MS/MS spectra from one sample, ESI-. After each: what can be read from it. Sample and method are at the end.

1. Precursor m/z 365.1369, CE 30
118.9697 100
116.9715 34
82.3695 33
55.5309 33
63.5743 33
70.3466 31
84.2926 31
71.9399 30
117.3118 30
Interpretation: Ion formula probably C16H26ClO7-. This ion alone may not settle the call. Much of the strong signal is not assigned to this ion. The spectrum may be mixed. Retention time: 0.7 min.

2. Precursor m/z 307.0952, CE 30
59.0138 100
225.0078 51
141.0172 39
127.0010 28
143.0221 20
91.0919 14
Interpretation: Ion formula probably C13H20ClO6-. This ion alone may not settle the call. Much of the strong signal is not assigned to this ion. The spectrum may be mixed. Retention time: 0.7 min.

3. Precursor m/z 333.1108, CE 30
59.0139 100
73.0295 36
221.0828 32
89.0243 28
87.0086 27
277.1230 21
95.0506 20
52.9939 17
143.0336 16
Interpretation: Ion formula probably C15H22ClO6-. This ion alone may not settle the call. Confidence 0.68. The spectrum may be mixed. Retention time: 0.7 min.
Assigned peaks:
  221.0828 C12H13O4-
  95.0506 C6H7O-
  89.0243 C3H5O3-
  87.0086 C3H3O3-
  73.0295 C3H5O2-
  59.0139 C2H3O2-

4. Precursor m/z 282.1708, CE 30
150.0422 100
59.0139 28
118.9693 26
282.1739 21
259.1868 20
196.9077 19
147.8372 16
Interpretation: Ion formula probably C15H24NO4-. This scan alone may not settle the call. The spectrum may be mixed. Retention time: 0.7 min.

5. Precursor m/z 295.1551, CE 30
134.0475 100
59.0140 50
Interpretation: Composition C16H23O5-; not identified further. This scan alone may not settle the call. The spectrum may be mixed. Retention time: 0.7 min.

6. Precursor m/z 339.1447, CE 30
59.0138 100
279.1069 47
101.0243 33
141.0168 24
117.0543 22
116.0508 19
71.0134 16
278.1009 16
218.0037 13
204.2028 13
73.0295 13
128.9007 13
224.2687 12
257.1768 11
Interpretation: Ion formula probably C17H23O7-. This scan alone may not settle the call. The spectrum may be mixed. Retention time: 0.7 min.

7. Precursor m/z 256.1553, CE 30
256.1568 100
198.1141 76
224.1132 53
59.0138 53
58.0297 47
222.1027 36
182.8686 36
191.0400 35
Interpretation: Ion formula probably C13H22NO4-. This scan alone may not settle the call. Confidence 0.71. The spectrum may be mixed. Retention time: 0.7 min.
Assigned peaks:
  256.1568 C13H22NO4- precursor
  198.1141 C10H16NO3-
  59.0138 C2H3O2-
  58.0297 C2H4NO-

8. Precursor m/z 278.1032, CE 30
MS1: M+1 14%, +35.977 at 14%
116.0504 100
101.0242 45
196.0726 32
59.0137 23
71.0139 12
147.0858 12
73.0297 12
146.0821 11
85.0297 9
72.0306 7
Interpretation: C14H16NO5-; most likely C14H17NO5 as [M-H]-. No structure assigned. Confidence 0.79. Retention time: 0.7 min.
Candidates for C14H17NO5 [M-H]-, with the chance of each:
  iglu#1, OCC1OC(n2ccc3ccccc32)C(O)C(O)C1O (0.42)
  2-[hydroxy(indol-1-yl)methyl]oxane-3,4,5-triol, OC1COC(C(O)n2ccc3ccccc32)C(O)C1O (0.03)
  not listed (0.55)
Assigned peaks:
  146.0821 C6H12NO3-
  116.0504 C8H6N-
  101.0242 C4H5O3-
  85.0297 C4H5O2-
  73.0297 C3H5O2-
  71.0139 C3H3O2-
  59.0137 C2H3O2-

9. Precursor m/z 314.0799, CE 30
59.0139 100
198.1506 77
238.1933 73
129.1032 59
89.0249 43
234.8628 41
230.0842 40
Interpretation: Ion formula probably C14H17ClNO5-. This ion alone may not settle the call. Much of the strong signal is not assigned to this ion. The spectrum may be mixed. Retention time: 0.7 min.

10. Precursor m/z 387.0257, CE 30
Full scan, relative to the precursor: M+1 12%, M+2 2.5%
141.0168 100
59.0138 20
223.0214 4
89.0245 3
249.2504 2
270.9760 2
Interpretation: Likely salt cluster ion: C10H15O10Na4-. Confidence 0.89. Retention time: 0.7 min.

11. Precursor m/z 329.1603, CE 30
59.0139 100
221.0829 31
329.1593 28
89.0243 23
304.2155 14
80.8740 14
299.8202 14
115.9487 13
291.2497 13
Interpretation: Ion formula probably C16H25O7-. This scan alone may not settle the call. Confidence 0.82. The spectrum may be mixed. Retention time: 0.8 min.
Assigned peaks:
  329.1593 C16H25O7- precursor
  89.0243 C3H5O3-
  59.0139 C2H3O2-

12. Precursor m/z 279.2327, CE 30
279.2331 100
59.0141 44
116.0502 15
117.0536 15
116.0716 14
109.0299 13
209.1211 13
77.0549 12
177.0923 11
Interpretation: Composition C18H31O2-; not identified further. This scan alone may not settle the call. The spectrum may be mixed. Retention time: 0.8 min.

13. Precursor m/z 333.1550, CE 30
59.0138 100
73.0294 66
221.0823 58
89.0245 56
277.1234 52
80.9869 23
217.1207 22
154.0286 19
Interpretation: Ion formula probably C15H25O8-. Confidence 0.69. The spectrum may be mixed. Retention time: 0.8 min.
Assigned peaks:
  221.0823 C12H13O4-
  89.0245 C3H5O3-
  73.0294 C3H5O2-
  59.0138 C2H3O2-

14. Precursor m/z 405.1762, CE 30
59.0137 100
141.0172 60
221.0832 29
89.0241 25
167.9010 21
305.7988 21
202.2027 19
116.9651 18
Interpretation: Ion formula probably C18H29O10-. The spectrum may be mixed. Retention time: 0.8 min.

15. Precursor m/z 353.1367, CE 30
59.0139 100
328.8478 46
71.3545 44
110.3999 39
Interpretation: Composition C15H26ClO7-; not identified further. This ion alone may not settle the call. Much of the strong signal is not assigned to this ion. Retention time: 0.8 min.

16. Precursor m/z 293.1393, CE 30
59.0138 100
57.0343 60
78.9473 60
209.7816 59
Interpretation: Ion formula probably C16H21O5-. Confidence 0.87. The spectrum may be mixed. Retention time: 0.8 min.
Assigned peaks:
  59.0138 C2H3O2-
  57.0343 C3H5O-

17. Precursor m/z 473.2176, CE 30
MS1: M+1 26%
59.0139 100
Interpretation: Ion formula probably C26H33O8-. This scan alone may not settle the call. Confidence 0.71. Retention time: 0.8 min.
Assigned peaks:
  59.0139 C2H3O2-

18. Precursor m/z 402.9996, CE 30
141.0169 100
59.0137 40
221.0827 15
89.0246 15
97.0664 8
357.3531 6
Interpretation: Likely salt cluster ion: C8H15O12PNa3-. Confidence 0.97. The spectrum may be mixed. Retention time: 0.8 min.

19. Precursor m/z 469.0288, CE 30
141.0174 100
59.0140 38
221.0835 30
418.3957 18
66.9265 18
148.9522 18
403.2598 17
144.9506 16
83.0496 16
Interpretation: Likely salt cluster ion: C12H18O12Na5-. This scan alone may not settle the call. Confidence 0.90. Retention time: 0.8 min.

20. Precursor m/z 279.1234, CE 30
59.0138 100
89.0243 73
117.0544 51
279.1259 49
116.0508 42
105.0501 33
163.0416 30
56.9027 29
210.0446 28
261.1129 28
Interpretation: Ion formula probably C15H19O5-. The spectrum may be mixed. Retention time: 0.8 min.

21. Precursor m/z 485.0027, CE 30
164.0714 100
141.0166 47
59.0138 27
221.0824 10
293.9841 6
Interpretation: Likely salt cluster ion: C10H18O14PNa4-. Confidence 0.53. The spectrum may be mixed. Retention time: 0.8 min.

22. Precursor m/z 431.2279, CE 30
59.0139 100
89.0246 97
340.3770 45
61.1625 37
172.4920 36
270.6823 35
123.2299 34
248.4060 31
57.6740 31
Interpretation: Ion formula probably C21H35O9-. Much of the strong signal is not assigned to this ion. The spectrum may be mixed. Retention time: 0.8 min.

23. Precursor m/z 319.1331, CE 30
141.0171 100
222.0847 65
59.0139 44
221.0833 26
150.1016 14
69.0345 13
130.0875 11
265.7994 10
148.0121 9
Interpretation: Composition C13H23N2O5S-; not identified further. This scan alone may not settle the call. The spectrum may be mixed. Retention time: 0.8 min.

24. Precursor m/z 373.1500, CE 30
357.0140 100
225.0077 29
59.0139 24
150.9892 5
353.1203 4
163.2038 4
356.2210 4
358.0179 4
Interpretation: Ion formula probably C17H25O9-. This scan alone may not settle the call. Much of the strong signal is not assigned to this ion. The spectrum may be mixed. Retention time: 0.8 min.

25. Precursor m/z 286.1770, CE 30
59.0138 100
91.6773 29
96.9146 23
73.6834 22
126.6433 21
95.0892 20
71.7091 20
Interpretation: Ion formula probably C13H24N3O4-. Much of the strong signal is not assigned to this ion. Retention time: 0.8 min.

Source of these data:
Species: Caenorhabditis elegans
Mass spectrometer: Thermo Orbitrap ID-X Tribrid
Genotype: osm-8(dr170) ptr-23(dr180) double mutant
Method: negative mode lipidomics, C18
Time: day 1 adult
Material: whole worms (day 1 adults)
Medium: NGM plates with OP50, 51 mM NaCl
Sample: sample source: C.Elegans tissue
Data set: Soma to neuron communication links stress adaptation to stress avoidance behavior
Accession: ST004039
